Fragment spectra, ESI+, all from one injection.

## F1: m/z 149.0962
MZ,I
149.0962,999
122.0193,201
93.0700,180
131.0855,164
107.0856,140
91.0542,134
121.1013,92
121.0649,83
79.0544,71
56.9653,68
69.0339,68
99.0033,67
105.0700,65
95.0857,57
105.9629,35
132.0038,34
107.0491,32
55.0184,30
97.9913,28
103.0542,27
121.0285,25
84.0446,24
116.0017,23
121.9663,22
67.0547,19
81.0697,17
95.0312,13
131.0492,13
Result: Ion formula C10H13O+; adduct and structure open. Confidence 1.00. Elutes at 2.4 min.
Annotated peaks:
55.0184: C3H3O+ (loss of C7H10)
67.0547: C5H7+ (loss of C5H6O)
69.0339: C4H5O+ (loss of C6H8)
79.0544: C6H7+ (loss of C4H6O)
81.0697: C6H9+ (loss of C4H4O)
91.0542: C7H7+ (loss of C3H6O)
93.0700: C7H9+ (loss of C3H4O)
95.0857: C7H11+ (loss of C3H2O)
103.0542: C8H7+ (loss of C2H6O)
105.0700: C8H9+ (loss of C2H4O)
107.0491: C7H7O+ (loss of C3H6)
107.0856: C8H11+ (loss of C2H2O)
121.0649: C8H9O+ (loss of C2H4)
131.0855: C10H11+ (loss of H2O)
149.0962: C10H13O+ (precursor)

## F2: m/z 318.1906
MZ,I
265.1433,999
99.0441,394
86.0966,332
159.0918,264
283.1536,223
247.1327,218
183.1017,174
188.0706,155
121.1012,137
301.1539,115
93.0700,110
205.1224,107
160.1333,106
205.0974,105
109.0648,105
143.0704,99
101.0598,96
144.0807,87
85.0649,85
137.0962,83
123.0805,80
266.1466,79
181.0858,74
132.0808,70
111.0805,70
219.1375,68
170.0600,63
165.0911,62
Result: Best ion formula, uncertain: C15H28NO6+. A better scan would help confirm this. Confidence 0.85. Elutes at 2.4 min.
Annotated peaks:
85.0649: C5H9O+
93.0700: C7H9+
99.0441: C5H7O2+
101.0598: C5H9O2+
109.0648: C7H9O+
111.0805: C7H11O+
137.0962: C9H13O+
143.0704: C7H11O3+
160.1333: C8H18NO2+
165.0911: C10H13O2+
170.0600: C11H8NO+
183.1017: C10H15O3+
205.1224: C13H17O2+
219.1375: C14H19O2+ (loss of CH9NO4)
247.1327: C15H19O3+ (loss of H9NO3)
265.1433: C15H21O4+ (loss of 2 H2O + NH3)
283.1536: C15H23O5+ (loss of H2O + NH3)

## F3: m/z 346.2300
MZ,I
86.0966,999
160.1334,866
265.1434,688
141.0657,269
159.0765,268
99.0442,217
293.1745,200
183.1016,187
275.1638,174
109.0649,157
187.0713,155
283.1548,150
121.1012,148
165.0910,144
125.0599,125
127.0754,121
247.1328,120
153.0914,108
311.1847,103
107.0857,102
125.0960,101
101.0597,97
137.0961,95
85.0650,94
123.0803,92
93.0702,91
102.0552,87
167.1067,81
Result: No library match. No formula scored well. By mass alone: 141.0657 C6H9N2O2+, 107.0857 C8H11+, 102.0552 C4H8NO2+, 93.0702 C7H9+, 86.0966 C5H12N+. Elutes at 2.4 min.

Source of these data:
Organism: Homo sapiens
Acquired on: Q Exactive
Method: C18 positive ESI, Q Exactive
Material: vagina
Clinical group: healthy
Extract: ethanol-water (9:1)
Study: Amerindians UrbanizationGradient
Tags: feces, urine, skin, urban
MassIVE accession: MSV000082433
